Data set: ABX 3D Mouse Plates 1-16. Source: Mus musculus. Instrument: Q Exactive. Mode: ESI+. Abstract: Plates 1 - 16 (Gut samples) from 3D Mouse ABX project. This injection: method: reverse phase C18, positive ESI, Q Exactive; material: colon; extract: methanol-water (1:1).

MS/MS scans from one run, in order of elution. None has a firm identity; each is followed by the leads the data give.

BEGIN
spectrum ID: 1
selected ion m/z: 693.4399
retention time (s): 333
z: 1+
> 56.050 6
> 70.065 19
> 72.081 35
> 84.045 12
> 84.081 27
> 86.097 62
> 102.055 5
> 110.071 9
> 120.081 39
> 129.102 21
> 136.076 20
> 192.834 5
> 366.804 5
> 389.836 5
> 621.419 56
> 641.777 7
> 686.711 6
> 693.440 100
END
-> Fragments with one fitting formula: 136.076 C8H10NO+, 129.102 C6H13N2O+, 120.081 C8H10N+, 110.071 C5H8N3+, 102.055 C4H8NO2+, 86.097 C5H12N+, 84.081 C5H10N+, 84.045 C4H6NO+, 72.081 C4H10N+, 70.065 C4H8N+, 56.050 C3H6N+. Commonly read as 136.076 (tyrosine immonium), 120.081 (phenylalanine immonium), 86.097 (leucine or isoleucine immonium), though other structures fit.

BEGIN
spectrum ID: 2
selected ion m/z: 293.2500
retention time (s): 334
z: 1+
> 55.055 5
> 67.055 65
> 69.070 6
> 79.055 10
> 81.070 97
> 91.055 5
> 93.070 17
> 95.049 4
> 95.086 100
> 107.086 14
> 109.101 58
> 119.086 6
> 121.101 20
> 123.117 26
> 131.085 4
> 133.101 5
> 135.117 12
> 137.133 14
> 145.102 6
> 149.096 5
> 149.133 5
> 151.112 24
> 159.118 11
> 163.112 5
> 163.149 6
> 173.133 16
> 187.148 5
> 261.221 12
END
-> Ion formula probably C19H33O2+. Estimated probability 0.80.
Assigned peaks: 261.221 C18H29O+ | 163.149 C12H19+ | 163.112 C11H15O+ | 159.118 C12H15+ | 151.112 C10H15O+ | 149.133 C11H17+ | 149.096 C10H13O+ | 145.102 C11H13+ | 137.133 C10H17+ | 135.117 C10H15+ | 133.101 C10H13+ | 131.085 C10H11+ | 123.117 C9H15+ | 121.101 C9H13+ | 119.086 C9H11+ | 109.101 C8H13+ | 107.086 C8H11+ | 95.086 C7H11+ | 95.049 C6H7O+ | 93.070 C7H9+ | 91.055 C7H7+ | 81.070 C6H9+ | 79.055 C6H7+ | 69.070 C5H9+ | 67.055 C5H7+ | 55.055 C4H7+

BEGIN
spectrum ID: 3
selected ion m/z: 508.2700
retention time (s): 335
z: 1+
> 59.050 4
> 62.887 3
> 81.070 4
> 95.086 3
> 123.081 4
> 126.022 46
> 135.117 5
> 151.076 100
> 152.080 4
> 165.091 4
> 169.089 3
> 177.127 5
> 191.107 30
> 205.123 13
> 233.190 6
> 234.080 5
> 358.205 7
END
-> Ion formula probably C27H42NO6S+. A better scan would help confirm this. Estimated probability 0.71.
Assigned peaks: 358.205 C18H32NO4S+ | 234.080 C9H16NO4S+ | 233.190 C16H25O+ | 205.123 C13H17O2+ | 191.107 C12H15O2+ | 177.127 C12H17O+ | 165.091 C10H13O2+ | 151.076 C9H11O2+ | 135.117 C10H15+ | 126.022 C2H8NO3S+ | 81.070 C6H9+
Ranked candidates for C27H41NO6S [M+H]+: CC(=CCCC1(C)CCc2cc(O)c(C)c(C)c2O1)CCC=C(C)CCC(=O)NCCS(=O)(=O)O (in silico): 13% | none of these: 87%

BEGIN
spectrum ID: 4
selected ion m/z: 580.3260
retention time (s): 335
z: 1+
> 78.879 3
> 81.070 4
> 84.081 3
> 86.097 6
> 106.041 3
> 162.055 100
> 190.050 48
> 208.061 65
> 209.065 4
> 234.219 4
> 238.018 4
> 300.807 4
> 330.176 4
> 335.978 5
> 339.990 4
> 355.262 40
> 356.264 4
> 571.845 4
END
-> Tentative formulas, best first: C27H51NO10P+ 0.17. Fragments with one fitting formula: 86.097 C5H12N+.

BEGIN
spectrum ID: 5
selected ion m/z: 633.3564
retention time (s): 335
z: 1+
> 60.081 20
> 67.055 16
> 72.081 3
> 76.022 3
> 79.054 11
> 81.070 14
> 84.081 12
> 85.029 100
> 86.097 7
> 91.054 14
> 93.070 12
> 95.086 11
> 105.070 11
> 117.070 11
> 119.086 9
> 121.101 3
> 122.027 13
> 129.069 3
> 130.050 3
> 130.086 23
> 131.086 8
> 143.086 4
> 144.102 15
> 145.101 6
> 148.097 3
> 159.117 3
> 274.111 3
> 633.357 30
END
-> Tentative formulas, best first: C34H53N2O7S+ 0.29. Fragments with one fitting formula: 145.101 C11H13+, 144.102 C7H14NO2+, 131.086 C10H11+, 130.086 C6H12NO2+, 119.086 C9H11+, 117.070 C9H9+, 105.070 C8H9+, 95.086 C7H11+, 93.070 C7H9+, 91.054 C7H7+, 86.097 C5H12N+, 85.029 C4H5O2+, 84.081 C5H10N+, 81.070 C6H9+, 79.054 C6H7+, 67.055 C5H7+, 60.081 C3H10N+. Commonly read as 85.029 (the acylcarnitine marker), though other structures fit.

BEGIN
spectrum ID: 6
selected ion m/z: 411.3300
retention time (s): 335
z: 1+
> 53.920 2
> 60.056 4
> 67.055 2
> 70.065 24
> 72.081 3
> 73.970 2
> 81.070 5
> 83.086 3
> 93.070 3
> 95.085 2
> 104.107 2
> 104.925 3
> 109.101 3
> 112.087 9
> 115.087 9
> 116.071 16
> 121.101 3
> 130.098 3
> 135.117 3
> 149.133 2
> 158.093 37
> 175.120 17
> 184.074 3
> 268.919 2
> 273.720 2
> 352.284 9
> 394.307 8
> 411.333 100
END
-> Fragments with one fitting formula: 158.093 C6H12N3O2+, 149.133 C11H17+, 135.117 C10H15+, 121.101 C9H13+, 116.071 C5H10NO2+, 115.087 C5H11N2O+, 112.087 C5H10N3+, 109.101 C8H13+, 104.107 C5H14NO+, 95.085 C7H11+, 93.070 C7H9+, 83.086 C6H11+, 81.070 C6H9+, 72.081 C4H10N+, 70.065 C4H8N+, 67.055 C5H7+. Commonly read as 70.065 (proline immonium), though other structures fit.

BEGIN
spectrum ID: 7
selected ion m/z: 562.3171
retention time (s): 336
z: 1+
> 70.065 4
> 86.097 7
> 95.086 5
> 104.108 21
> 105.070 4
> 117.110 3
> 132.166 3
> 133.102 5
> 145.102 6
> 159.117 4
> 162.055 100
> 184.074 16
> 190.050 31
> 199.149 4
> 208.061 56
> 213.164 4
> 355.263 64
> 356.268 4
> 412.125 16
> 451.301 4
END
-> Fragments with one fitting formula: 145.102 C11H13+, 104.108 C5H14NO+, 95.086 C7H11+, 86.097 C5H12N+. Commonly read as 104.108 (choline), though other structures fit.

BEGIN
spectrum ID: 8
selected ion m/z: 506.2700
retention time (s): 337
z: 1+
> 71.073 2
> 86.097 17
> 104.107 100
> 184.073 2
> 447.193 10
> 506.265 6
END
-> Tentative formulas, best first: C22H40N3O10+ 0.18. Fragments with one fitting formula: 104.107 C5H14NO+, 86.097 C5H12N+. Commonly read as 104.107 (choline), though other structures fit.

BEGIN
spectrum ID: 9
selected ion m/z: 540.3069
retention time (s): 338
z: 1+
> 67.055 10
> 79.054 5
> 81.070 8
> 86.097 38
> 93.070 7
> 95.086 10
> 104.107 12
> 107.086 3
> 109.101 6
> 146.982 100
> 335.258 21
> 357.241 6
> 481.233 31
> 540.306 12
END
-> A weak lead: LPC 18:3, C26H48NO7P, [M+Na]+. Estimated probability 0.64.
Assigned peaks: 540.306 C26H48NNaO7P+ precursor | 481.233 C23H39NaO7P+ | 335.258 C21H35O3+ | 146.982 C2H5NaO4P+ | 109.101 C8H13+ | 104.107 C5H14NO+ | 95.086 C7H11+ | 93.070 C7H9+ | 86.097 C5H12N+ | 81.070 C6H9+ | 79.054 C6H7+ | 67.055 C5H7+

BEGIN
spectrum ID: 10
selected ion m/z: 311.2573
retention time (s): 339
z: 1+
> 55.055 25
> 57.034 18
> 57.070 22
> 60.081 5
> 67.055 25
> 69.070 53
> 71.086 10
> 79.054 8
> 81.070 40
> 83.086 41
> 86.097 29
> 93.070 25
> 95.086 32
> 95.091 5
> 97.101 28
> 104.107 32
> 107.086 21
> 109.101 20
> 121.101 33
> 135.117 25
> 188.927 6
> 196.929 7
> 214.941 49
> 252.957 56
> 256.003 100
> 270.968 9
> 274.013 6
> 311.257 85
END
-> Fragments with one fitting formula: 135.117 C10H15+, 121.101 C9H13+, 109.101 C8H13+, 107.086 C8H11+, 104.107 C5H14NO+, 97.101 C7H13+, 95.086 C7H11+, 93.070 C7H9+, 86.097 C5H12N+, 83.086 C6H11+, 81.070 C6H9+, 79.054 C6H7+, 71.086 C5H11+, 69.070 C5H9+, 67.055 C5H7+, 60.081 C3H10N+, 57.070 C4H9+, 57.034 C3H5O+, 55.055 C4H7+. Commonly read as 104.107 (choline), 86.097 (leucine or isoleucine immonium), though other structures fit.

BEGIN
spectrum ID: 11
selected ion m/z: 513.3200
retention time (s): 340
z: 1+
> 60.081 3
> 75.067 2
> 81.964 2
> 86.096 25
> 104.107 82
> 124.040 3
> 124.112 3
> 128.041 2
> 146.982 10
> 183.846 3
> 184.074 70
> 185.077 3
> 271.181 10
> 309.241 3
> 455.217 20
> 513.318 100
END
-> Fragments with one fitting formula: 104.107 C5H14NO+, 86.096 C5H12N+. Commonly read as 104.107 (choline), though other structures fit.

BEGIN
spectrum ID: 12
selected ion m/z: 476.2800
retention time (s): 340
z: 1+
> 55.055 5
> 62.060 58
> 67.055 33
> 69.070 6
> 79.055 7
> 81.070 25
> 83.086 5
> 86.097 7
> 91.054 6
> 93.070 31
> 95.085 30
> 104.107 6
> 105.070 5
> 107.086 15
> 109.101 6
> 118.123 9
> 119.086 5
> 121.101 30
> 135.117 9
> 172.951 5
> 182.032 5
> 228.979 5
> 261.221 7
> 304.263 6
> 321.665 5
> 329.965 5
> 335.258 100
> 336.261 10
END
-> A weak lead: LPE 18:3, C23H42NO7P, [M+H]+. Estimated probability 0.52.
Assigned peaks: 335.258 C21H35O3+ | 304.263 C20H34NO+ | 261.221 C18H29O+ | 135.117 C10H15+ | 121.101 C9H13+ | 119.086 C9H11+ | 118.123 C6H16NO+ | 109.101 C8H13+ | 107.086 C8H11+ | 105.070 C8H9+ | 104.107 C5H14NO+ | 95.085 C7H11+ | 93.070 C7H9+ | 91.054 C7H7+ | 86.097 C5H12N+ | 83.086 C6H11+ | 81.070 C6H9+ | 79.055 C6H7+ | 69.070 C5H9+ | 67.055 C5H7+ | 62.060 C2H8NO+ | 55.055 C4H7+

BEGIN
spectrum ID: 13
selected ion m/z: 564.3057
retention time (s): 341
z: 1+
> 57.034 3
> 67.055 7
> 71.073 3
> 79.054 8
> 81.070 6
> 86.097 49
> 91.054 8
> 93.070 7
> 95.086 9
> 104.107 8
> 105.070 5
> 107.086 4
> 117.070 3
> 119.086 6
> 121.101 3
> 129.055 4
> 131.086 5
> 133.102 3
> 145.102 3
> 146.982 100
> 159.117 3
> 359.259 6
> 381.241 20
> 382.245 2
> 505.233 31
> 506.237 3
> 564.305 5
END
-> Likely the lipid LPC 20:5 (C28H48NO7P, [M+Na]+). Estimated probability 0.81.
Assigned peaks: 564.305 C28H48NNaO7P+ precursor | 505.233 C25H39NaO7P+ | 359.259 C23H35O3+ | 146.982 C2H5NaO4P+ | 131.086 C10H11+ | 129.055 C6H9O3+ | 119.086 C9H11+ | 105.070 C8H9+ | 104.107 C5H14NO+ | 95.086 C7H11+ | 93.070 C7H9+ | 91.054 C7H7+ | 86.097 C5H12N+ | 81.070 C6H9+ | 79.054 C6H7+ | 67.055 C5H7+

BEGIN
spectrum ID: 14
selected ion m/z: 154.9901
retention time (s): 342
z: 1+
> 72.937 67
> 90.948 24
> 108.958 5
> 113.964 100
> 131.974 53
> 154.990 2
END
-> Reads as inorganic or metal-containing ion. Estimated probability 0.80.

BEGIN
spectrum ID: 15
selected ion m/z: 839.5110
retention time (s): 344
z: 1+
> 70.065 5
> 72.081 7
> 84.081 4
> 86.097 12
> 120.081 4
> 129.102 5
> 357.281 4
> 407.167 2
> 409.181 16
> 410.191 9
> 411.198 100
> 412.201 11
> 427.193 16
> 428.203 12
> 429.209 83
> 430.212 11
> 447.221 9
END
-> Fragments with one fitting formula: 86.097 C5H12N+, 72.081 C4H10N+, 70.065 C4H8N+.

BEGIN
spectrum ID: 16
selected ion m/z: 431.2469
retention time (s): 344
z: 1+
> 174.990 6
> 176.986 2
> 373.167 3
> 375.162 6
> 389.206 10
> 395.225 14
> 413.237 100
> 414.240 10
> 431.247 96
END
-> Losses from the precursor: H2O to 413.237, 2 H2O to 395.225.

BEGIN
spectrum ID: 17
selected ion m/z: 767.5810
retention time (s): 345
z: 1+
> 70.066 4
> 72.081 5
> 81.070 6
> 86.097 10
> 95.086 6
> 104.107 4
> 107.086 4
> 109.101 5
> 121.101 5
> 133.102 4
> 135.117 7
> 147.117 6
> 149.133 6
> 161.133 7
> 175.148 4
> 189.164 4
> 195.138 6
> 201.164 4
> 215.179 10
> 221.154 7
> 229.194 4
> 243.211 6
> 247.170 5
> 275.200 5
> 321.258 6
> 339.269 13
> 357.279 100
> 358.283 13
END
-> Fragments with one fitting formula: 161.133 C12H17+, 149.133 C11H17+, 147.117 C11H15+, 135.117 C10H15+, 121.101 C9H13+, 95.086 C7H11+, 86.097 C5H12N+, 81.070 C6H9+.

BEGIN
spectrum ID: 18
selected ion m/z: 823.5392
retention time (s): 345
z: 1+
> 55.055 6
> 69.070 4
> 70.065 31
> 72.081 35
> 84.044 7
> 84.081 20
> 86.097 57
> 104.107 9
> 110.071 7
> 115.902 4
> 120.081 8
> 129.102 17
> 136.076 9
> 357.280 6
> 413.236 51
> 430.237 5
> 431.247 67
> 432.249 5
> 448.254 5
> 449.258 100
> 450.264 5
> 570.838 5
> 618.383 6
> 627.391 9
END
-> Fragments with one fitting formula: 136.076 C8H10NO+, 129.102 C6H13N2O+, 120.081 C8H10N+, 110.071 C5H8N3+, 104.107 C5H14NO+, 86.097 C5H12N+, 84.081 C5H10N+, 84.044 C4H6NO+, 72.081 C4H10N+, 70.065 C4H8N+, 55.055 C4H7+. Commonly read as 86.097 (leucine or isoleucine immonium), 84.081 (lysine or pipecolate immonium), 70.065 (proline immonium), though other structures fit.

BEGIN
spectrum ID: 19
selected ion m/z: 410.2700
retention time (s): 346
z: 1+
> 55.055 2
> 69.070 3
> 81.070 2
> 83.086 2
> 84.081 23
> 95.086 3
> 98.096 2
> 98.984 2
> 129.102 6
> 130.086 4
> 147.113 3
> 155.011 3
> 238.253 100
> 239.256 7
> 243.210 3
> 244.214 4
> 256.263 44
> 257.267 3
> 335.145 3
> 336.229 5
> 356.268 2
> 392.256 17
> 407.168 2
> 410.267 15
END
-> Tentative formulas, best first: C26H36NO3+ 0.83. Assuming C26H36NO3+: fragment formulas: 130.086 C6H12NO2+, 84.081 C5H10N+.
